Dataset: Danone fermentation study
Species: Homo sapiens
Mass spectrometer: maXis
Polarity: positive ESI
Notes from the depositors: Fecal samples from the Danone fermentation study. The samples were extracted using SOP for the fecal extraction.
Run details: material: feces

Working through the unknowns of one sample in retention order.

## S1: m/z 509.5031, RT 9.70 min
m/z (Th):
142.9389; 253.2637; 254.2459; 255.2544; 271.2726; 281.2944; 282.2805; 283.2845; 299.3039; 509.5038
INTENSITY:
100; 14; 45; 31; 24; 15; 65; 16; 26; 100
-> Composition C32H65N2O2+; not identified further.

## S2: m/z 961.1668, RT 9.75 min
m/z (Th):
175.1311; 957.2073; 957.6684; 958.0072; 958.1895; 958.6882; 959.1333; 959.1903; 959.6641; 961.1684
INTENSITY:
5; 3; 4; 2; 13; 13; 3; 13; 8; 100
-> No formula scored well. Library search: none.

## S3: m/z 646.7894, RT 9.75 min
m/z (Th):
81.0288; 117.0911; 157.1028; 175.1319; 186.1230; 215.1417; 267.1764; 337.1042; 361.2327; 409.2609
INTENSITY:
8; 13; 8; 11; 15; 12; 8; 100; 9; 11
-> By mass alone: 117.0911 C6H13O2+. No formula scored well. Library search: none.

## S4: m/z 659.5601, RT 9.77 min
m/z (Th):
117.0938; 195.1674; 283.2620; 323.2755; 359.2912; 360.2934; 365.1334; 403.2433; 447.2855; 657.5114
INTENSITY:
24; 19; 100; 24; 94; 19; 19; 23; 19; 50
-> Tentative composition C42H75O5+. Some main peaks are unassigned, so the spectrum may be mixed.

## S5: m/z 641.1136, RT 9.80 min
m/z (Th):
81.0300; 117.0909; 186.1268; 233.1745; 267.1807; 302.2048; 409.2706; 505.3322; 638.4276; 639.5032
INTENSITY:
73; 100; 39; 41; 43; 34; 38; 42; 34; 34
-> Tentative composition C30H25O16+. This scan alone may not settle the call. Some main peaks are unassigned, so the spectrum may be mixed.

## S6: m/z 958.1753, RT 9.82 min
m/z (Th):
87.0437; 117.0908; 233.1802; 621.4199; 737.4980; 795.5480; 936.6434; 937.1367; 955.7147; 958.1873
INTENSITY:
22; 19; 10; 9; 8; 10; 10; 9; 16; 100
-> By mass alone: 117.0908 C6H13O2+, 87.0437 C4H7O2+. No formula scored well. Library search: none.

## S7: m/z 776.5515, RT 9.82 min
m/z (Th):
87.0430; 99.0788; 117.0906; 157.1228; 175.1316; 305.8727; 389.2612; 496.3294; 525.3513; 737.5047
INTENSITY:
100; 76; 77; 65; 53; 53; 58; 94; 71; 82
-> By mass alone: 117.0906 C6H13O2+. No formula scored well. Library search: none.

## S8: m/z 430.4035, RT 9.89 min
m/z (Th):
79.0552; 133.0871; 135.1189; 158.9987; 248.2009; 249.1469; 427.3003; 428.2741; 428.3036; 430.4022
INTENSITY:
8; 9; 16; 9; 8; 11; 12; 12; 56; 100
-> Tentative composition C29H52NO+. This scan alone may not settle the call.

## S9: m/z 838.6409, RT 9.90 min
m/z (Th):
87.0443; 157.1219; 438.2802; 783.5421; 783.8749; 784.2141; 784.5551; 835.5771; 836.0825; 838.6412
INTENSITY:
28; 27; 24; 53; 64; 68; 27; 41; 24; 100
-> By mass alone: 157.1219 C9H17O2+, 87.0443 C4H7O2+. No formula scored well. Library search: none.

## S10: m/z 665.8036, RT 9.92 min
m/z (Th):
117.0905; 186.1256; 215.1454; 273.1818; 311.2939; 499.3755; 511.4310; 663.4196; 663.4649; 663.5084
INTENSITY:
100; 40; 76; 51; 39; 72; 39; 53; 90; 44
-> Reads as inorganic or metal-containing ion. This scan alone may not settle the call. Confidence 0.70.

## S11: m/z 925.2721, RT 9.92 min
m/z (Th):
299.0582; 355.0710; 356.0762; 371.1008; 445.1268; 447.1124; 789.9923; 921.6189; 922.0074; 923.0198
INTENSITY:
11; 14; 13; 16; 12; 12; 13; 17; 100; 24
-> Reads as siloxane background ion. This scan alone may not settle the call. Confidence 0.93.

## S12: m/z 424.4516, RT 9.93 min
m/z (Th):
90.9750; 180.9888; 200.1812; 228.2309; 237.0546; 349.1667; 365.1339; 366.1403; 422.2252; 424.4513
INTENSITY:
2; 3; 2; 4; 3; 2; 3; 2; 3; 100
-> Tentative composition C28H58NO+.

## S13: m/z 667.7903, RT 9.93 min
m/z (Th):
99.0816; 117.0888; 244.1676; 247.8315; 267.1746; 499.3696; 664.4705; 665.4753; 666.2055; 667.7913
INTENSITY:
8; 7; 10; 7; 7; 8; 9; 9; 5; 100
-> Reads as inorganic or metal-containing ion. This scan alone may not settle the call. Confidence 0.78.

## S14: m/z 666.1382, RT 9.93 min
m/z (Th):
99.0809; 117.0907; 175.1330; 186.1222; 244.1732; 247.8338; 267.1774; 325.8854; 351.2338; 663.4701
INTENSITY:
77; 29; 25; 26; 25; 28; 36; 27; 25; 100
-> Reads as inorganic or metal-containing ion. This scan alone may not settle the call. Confidence 0.73.

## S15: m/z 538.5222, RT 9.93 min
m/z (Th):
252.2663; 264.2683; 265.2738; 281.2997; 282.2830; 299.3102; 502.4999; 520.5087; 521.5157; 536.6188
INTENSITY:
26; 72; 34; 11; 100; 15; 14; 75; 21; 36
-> Neutral losses: H2O to 520.5087, 2 H2O to 502.4999. No formula scored well. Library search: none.
